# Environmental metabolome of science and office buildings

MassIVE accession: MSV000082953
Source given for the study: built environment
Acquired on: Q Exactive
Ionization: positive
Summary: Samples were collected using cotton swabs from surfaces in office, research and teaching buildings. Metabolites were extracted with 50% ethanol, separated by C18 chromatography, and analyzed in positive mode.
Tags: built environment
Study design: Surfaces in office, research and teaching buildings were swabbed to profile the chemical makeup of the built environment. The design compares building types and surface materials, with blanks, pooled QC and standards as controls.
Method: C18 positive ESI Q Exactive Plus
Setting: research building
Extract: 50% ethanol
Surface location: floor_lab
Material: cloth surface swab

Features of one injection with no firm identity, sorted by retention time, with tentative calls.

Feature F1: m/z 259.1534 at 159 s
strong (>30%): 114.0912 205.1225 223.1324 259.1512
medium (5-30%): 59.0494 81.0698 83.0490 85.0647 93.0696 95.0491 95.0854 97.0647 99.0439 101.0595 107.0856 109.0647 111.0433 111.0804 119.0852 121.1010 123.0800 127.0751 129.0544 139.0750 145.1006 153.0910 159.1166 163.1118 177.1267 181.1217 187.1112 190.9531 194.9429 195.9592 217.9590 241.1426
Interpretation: Neutral losses: H2O to 241.1426, 2 H2O to 223.1324, 3 H2O to 205.1225. Small ions: 153.0910 C9H13O2+, 129.0544 C6H9O3+, 127.0751 C7H11O2+, 123.0800 C8H11O+, 121.1010 C9H13+, 114.0912 C6H12NO+, 111.0804 C7H11O+, 109.0647 C7H9O+, 107.0856 C8H11+, 101.0595 C5H9O2+, 99.0439 C5H7O2+, 97.0647 C6H9O+, 95.0854 C7H11+, 95.0491 C6H7O+, 93.0696 C7H9+, 85.0647 C5H9O+, 83.0490 C5H7O+, 81.0698 C6H9+, 59.0494 C3H7O+.

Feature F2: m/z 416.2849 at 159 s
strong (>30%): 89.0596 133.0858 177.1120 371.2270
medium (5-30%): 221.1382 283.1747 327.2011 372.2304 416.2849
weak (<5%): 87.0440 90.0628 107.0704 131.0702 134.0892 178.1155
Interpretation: Ion C18H42NO9+, likely [M+NH4]+ of C18H38O9; structure open. (p = 0.84).
Candidates for C18H38O9 [M+NH4]+, with the chance of each: 3,6,9,12,15,18,21,24-octaoxahexacosan-1-ol, CCOCCOCCOCCOCCOCCOCCOCCOCCO (41%) | not listed (59%)
Fragment ions: 416.2849 C18H42NO9+ (precursor) | 371.2270 C16H35O9+ (loss of C2H7N) | 327.2011 C14H31O8+ (loss of C4H11NO) | 283.1747 C12H27O7+ (loss of C6H15NO2) | 221.1382 C10H21O5+ (loss of C8H21NO4) | 177.1120 C8H17O4+ | 133.0858 C6H13O3+ | 89.0596 C4H9O2+

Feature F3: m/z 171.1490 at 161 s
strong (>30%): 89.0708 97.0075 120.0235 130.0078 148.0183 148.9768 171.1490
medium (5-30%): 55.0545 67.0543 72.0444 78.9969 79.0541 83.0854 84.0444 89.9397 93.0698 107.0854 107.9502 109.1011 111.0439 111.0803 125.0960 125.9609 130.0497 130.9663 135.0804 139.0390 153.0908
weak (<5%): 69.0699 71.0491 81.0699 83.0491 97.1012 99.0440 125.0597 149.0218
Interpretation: Composition C9H19N2O+; not identified further. A better scan would help confirm this. Much of the strong signal is not assigned to this ion.

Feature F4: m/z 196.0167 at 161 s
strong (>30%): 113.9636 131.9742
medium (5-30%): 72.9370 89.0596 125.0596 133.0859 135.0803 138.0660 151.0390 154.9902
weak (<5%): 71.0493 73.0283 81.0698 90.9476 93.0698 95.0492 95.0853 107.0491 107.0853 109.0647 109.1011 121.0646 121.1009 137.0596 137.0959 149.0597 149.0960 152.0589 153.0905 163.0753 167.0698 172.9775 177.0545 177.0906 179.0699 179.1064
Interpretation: Probably not a sample metabolite as such: iron adduct ion, FeC6H10N3O+. (p = 0.73)

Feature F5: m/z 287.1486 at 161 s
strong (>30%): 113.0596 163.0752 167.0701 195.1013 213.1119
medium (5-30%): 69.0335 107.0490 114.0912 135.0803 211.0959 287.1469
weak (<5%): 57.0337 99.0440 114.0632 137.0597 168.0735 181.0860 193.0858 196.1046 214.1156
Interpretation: Tentative composition C14H23O6+. (p = 0.64).
Candidates for C14H22O6 [M+H]+, with the chance of each: C=C(C)C(=O)OCCOCCOCCOC(=O)C(=C)C (11%) | not listed (89%)
Fragment ions: 287.1469 C14H23O6+ (precursor) | 213.1119 C11H17O4+ (loss of C3H6O2) | 211.0959 C11H15O4+ (loss of C3H8O2) | 195.1013 C11H15O3+ (loss of C3H8O3) | 193.0858 C11H13O3+ (loss of C3H10O3) | 167.0701 C9H11O3+ (loss of C5H12O3) | 135.0803 C9H11O+ (loss of C5H12O5) | 113.0596 C6H9O2+ (loss of C8H14O4) | 107.0490 C7H7O+ (loss of C7H16O5) | 69.0335 C4H5O+

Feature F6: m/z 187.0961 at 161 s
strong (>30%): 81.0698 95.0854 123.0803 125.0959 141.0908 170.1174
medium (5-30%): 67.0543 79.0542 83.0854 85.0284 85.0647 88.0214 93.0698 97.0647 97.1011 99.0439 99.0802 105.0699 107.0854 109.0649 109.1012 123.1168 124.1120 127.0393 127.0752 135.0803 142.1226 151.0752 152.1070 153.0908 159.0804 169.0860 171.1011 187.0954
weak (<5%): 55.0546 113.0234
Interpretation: Ion C9H15O4+, likely [M+H]+ of C9H14O4; structure open. A better scan would help confirm this. (p = 0.86).
Fragment ions: 187.0954 C9H15O4+ (precursor) | 169.0860 C9H13O3+ (loss of H2O) | 151.0752 C9H11O2+ (loss of 2 H2O) | 141.0908 C8H13O2+ (loss of CH2O2) | 127.0752 C7H11O2+ (loss of C2H4O2) | 127.0393 C6H7O3+ (loss of C3H8O) | 125.0959 C8H13O+ (loss of CH2O3) | 123.0803 C8H11O+ (loss of CH2O2 + H2O) | 113.0234 C5H5O3+ (loss of C4H10O) | 109.1012 C8H13+ (loss of CH2O4) | 109.0649 C7H9O+ (loss of C2H6O3) | 107.0854 C8H11+ (loss of CH4O4) | 105.0699 C8H9+ (loss of CH6O4) | 99.0802 C6H11O+ (loss of C3H4O3) | 99.0439 C5H7O2+ (loss of C4H8O2) | 97.1011 C7H13+ (loss of C2H2O4) | 97.0647 C6H9O+ (loss of C3H6O3) | 95.0854 C7H11+ (loss of C2H4O4) | 93.0698 C7H9+ (loss of C2H6O4) | 85.0647 C5H9O+ (loss of C4H6O3) | 85.0284 C4H5O2+ (loss of C5H10O2) | 83.0854 C6H11+ (loss of C3H4O4) | 81.0698 C6H9+ (loss of C3H6O4) | 79.0542 C6H7+ (loss of C3H8O4) | 67.0543 C5H7+ (loss of C4H8O4) | 55.0546 C4H7+ (loss of C5H8O4)

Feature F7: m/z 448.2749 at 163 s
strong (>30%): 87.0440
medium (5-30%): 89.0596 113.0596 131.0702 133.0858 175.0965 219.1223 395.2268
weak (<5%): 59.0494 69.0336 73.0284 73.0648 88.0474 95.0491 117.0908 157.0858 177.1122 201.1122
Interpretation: Tentative composition C18H42NO11+. (p = 0.66).
Fragment ions: 395.2268 C18H35O9+ (loss of 2 H2O + NH3) | 219.1223 C10H19O5+ | 175.0965 C8H15O4+ | 133.0858 C6H13O3+ | 131.0702 C6H11O3+ | 113.0596 C6H9O2+ | 89.0596 C4H9O2+ | 87.0440 C4H7O2+ | 73.0284 C3H5O2+

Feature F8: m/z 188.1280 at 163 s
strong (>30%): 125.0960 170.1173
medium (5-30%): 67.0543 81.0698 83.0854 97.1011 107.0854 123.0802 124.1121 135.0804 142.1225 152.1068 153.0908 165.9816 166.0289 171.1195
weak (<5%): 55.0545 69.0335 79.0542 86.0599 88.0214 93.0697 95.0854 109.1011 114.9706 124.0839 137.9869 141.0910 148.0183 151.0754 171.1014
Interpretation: Tentatively 9-amino-9-oxononanoic acid, NC(=O)CCCCCCCC(=O)O (C9H17NO3, [M+H]+). (p = 0.51).
Candidates for C9H17NO3 [M+H]+, with the chance of each: 9-amino-9-oxononanoic acid, NC(=O)CCCCCCCC(=O)O (51%) | 8-amino-7-oxononanoic acid, CC(N)C(=O)CCCCCC(=O)O (7%) | 8-amino-2-methyl-8-oxooctanoic acid, CC(CCCCCC(N)=O)C(=O)O (5%) | not listed (37%)
Fragment ions: 170.1173 C9H16NO2+ (loss of H2O) | 153.0908 C9H13O2+ (loss of H2O + NH3) | 152.1068 C9H14NO+ (loss of 2 H2O) | 142.1225 C8H16NO+ (loss of CH2O2) | 135.0804 C9H11O+ (loss of 2 H2O + NH3) | 125.0960 C8H13O+ (loss of CH5NO2) | 124.1121 C8H14N+ (loss of CH2O2 + H2O) | 123.0802 C8H11O+ (loss of CH7NO2) | 107.0854 C8H11+ (loss of CH7NO3) | 97.1011 C7H13+ (loss of C2H5NO3) | 95.0854 C7H11+ (loss of C2H7NO3) | 93.0697 C7H9+ (loss of C2H9NO3) | 83.0854 C6H11+ (loss of C3H7NO3) | 81.0698 C6H9+ (loss of C3H9NO3) | 79.0542 C6H7+ (loss of C3H11NO3) | 67.0543 C5H7+ (loss of C4H11NO3) | 55.0545 C4H7+ (loss of C5H11NO3)

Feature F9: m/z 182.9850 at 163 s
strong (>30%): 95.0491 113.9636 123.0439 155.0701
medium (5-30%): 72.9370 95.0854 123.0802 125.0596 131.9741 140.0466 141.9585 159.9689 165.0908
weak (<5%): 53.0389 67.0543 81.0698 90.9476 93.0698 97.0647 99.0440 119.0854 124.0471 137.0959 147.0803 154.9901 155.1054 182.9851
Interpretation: Probably not a sample metabolite as such: iron adduct ion, FeC5H7N2O2+. A better scan would help confirm this. (p = 0.92)

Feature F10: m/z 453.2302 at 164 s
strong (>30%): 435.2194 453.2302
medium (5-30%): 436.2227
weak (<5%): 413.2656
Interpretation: Tentative composition C18H38NaO11+. This ion alone may not settle the call. (p = 0.50).
Fragment ions: 453.2302 C18H38NaO11+ (precursor) | 435.2194 C18H36NaO10+ (loss of H2O)

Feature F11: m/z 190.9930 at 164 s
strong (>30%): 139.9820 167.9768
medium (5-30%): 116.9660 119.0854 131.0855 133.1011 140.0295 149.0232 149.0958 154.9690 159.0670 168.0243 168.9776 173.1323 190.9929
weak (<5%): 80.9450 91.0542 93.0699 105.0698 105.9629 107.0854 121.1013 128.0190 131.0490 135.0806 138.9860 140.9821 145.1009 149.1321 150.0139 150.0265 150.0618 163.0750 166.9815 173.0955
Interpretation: Likely inorganic or metal-containing ion. (p = 0.80)

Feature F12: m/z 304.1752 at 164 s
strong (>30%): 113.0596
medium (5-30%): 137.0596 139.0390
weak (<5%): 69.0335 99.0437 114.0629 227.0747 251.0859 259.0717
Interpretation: Tentatively C=C(C)C(=O)OCCOCCOCCOC(=O)C(=C)C (C14H22O6, [M+NH4]+). (p = 0.66).
Candidates for C14H22O6 [M+NH4]+, with the chance of each: C=C(C)C(=O)OCCOCCOCCOC(=O)C(=C)C (66%) | 9,10-dihydro-(6R,11R,12R,14R)-colletodiol, CC1CC(O)C(O)CCC(=O)OC(C)CC=CC(=O)O1 (3%) | 8-[2-(2-methylprop-2-enoyloxy)ethoxy]-8-oxooctanoic acid, C=C(C)C(=O)OCCOC(=O)CCCCCCC(=O)O (3%) | not listed (28%)
Fragment ions: 139.0390 C7H7O3+ (loss of C7H19NO3) | 137.0596 C8H9O2+ (loss of C6H17NO4) | 113.0596 C6H9O2+ (loss of C8H17NO4)

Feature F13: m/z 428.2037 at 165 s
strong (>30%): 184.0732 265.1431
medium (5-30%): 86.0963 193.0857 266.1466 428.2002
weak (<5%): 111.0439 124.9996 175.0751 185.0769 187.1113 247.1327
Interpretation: Tentatively the lipid LPC 9:1;O2 (C17H34NO9P, [M+H]+). (p = 0.61).
Fragment ions: 428.2002 C17H35NO9P+ (precursor) | 265.1431 C15H21O4+ (loss of C2H14NO5P) | 193.0857 C11H13O3+ | 184.0732 C5H15NO4P+ | 111.0439 C6H7O2+ | 86.0963 C5H12N+

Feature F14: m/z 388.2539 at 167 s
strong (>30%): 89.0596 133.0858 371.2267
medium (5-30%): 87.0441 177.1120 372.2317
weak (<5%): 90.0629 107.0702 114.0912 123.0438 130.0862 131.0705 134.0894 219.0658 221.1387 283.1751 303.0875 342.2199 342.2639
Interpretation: Likely Octaethylene glycol, OCCOCCOCCOCCOCCOCCOCCOCCO (C16H34O9, [M+NH4]+). (p = 0.89).
Candidates for C16H34O9 [M+NH4]+, with the chance of each: Octaethylene glycol, OCCOCCOCCOCCOCCOCCOCCOCCO (89%) | not listed (11%)
Fragment ions: 371.2267 C16H35O9+ (loss of NH3) | 177.1120 C8H17O4+ | 133.0858 C6H13O3+ | 123.0438 C7H7O2+ | 89.0596 C4H9O2+ | 87.0441 C4H7O2+

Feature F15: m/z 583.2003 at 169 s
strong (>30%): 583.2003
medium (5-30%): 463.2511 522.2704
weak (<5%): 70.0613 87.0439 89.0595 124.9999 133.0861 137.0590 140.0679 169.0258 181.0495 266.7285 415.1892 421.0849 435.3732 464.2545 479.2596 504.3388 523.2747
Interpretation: Small ions: 133.0861 C6H13O3+, 89.0595 C4H9O2+. Possible markers: 89.0595 (polyethylene glycol unit).
